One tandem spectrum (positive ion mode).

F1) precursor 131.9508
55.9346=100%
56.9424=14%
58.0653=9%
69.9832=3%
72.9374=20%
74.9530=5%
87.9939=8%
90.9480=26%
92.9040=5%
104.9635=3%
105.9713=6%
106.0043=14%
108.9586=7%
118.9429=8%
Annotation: Likely inorganic or metal-containing ion. tR 16.8 min.

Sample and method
Organism or sample type: Mus musculus
Instrument: Orbitrap ID-X
Preparation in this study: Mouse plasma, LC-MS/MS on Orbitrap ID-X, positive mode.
Treatment: Bothrops atrox venom
Method: positive mode, Orbitrap ID-X
Time: 3 h
Material: plasma
Study: Snake Metabolomics bothrops Daboia
